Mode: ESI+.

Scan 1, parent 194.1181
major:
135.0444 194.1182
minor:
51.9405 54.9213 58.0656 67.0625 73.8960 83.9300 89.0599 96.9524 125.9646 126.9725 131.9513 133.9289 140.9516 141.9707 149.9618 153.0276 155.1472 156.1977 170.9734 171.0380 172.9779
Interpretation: Best ion formula, uncertain: C11H16NO2+. It comes off at 0.0 min.

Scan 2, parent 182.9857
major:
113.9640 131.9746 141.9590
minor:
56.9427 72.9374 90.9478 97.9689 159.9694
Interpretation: Likely inorganic or metal-containing ion. (p = 0.80). It comes off at 0.1 min.

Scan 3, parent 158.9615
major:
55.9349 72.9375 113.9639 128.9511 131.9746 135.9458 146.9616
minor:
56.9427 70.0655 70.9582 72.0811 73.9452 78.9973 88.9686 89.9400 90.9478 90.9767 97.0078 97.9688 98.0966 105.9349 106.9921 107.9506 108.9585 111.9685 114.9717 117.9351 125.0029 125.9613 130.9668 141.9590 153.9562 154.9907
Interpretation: Likely inorganic or metal-containing ion. (p = 0.80). It comes off at 0.1 min.

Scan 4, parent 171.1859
major:
100.1122 [C6H14N+ loss of C4H9N] 130.9668 148.9773
minor:
72.0811 [C4H10N+ loss of C6H13N] 84.9598 86.0966 [C5H12N+ loss of C5H11N] 88.9527 89.0710 89.9400 101.1156 107.9506 125.9614 128.1438 [C8H18N+ loss of C2H5N] 131.9301 142.1468 149.9408 171.1858 [precursor]
Interpretation: C10H23N2+; most likely C10H22N2 as [M+H]+. No structure assigned. A better scan would help confirm this. (p = 0.83). It comes off at 0.1 min.
Structure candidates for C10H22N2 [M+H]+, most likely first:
N,N,N',N'-tetraethylethene-1,2-diamine, CCN(C=CN(CC)CC)CC: 0.16
something else: 0.84

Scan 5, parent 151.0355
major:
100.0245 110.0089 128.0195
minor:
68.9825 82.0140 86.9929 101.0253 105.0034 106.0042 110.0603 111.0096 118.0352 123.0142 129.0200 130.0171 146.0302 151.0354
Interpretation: Reads as magnesium adduct ion (MgC5H7N2O2+). (p = 0.79). It comes off at 0.1 min.

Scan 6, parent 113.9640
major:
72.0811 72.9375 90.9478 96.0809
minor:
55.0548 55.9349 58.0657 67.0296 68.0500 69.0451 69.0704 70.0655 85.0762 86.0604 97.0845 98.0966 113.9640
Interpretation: Reads as iron adduct ion (FeC2H4NO+). A better scan would help confirm this. (p = 0.95). It comes off at 0.1 min.

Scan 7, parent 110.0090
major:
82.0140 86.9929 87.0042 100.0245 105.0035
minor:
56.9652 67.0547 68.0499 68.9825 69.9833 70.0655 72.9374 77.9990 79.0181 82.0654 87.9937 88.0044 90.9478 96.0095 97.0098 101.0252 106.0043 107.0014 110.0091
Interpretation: Reads as magnesium adduct ion (MgC3H4NO2+). (p = 0.96). It comes off at 0.1 min.

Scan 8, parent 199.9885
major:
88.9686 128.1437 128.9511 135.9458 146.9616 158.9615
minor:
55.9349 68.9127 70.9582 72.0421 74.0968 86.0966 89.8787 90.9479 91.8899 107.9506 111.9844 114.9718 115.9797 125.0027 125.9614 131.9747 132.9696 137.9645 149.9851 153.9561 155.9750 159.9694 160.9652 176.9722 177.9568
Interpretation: Likely inorganic or metal-containing ion. (p = 0.80). It comes off at 0.1 min.

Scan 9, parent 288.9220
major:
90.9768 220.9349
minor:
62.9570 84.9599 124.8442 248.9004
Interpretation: Likely inorganic or metal-containing ion. (p = 0.80). It comes off at 0.1 min.

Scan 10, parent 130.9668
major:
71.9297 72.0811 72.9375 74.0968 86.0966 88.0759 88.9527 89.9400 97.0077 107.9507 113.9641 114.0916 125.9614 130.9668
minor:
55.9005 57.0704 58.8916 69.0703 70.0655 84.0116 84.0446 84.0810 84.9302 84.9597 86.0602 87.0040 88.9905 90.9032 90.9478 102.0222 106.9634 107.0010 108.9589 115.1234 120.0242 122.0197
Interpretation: Reads as iron adduct ion (FeC2H5NO2+). (p = 0.97). It comes off at 0.1 min.

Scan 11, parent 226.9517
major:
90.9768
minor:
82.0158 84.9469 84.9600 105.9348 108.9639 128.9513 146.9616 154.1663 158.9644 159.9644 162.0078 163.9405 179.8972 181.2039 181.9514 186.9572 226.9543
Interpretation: Likely inorganic or metal-containing ion. (p = 0.80). It comes off at 0.2 min.

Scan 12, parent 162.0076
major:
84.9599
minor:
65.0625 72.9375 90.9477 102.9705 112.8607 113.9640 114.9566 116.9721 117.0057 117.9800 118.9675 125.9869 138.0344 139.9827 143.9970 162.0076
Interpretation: Likely inorganic or metal-containing ion. (p = 0.80). It comes off at 0.2 min.

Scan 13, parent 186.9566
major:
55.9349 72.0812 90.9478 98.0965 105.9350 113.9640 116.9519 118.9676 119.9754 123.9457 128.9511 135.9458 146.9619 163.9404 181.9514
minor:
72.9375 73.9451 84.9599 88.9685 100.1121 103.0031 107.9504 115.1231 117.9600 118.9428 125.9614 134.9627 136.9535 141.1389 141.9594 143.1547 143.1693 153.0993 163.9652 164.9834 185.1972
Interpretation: Likely inorganic or metal-containing ion. (p = 0.80). It comes off at 0.2 min.

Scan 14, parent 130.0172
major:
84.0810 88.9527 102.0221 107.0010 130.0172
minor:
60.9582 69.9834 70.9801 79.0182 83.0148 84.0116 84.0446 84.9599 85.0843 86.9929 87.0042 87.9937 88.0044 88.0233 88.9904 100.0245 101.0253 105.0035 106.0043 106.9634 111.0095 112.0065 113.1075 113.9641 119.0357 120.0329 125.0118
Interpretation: Mass differences fit CO to 102.0221, CH2O2 to 84.0116. Formula: undetermined. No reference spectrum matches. It comes off at 0.2 min.

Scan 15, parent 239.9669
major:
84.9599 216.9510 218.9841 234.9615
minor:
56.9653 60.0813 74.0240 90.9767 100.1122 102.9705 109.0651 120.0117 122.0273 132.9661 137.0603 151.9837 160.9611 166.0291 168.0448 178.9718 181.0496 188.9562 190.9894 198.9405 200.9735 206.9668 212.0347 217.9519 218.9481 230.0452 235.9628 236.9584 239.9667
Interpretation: Likely inorganic or metal-containing ion. (p = 0.80). It comes off at 0.2 min.

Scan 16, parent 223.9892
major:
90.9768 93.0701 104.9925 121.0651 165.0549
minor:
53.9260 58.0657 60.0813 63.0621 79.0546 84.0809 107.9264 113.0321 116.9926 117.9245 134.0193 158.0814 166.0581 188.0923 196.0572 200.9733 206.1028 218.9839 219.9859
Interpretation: Formula: undetermined. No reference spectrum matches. It comes off at 0.2 min.

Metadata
Organism or sample type: Homo sapiens
Instrument: Q Exactive
Run details: material: serum
Study: U19 T1000 Serum Untargeted Metabolomics
Accession: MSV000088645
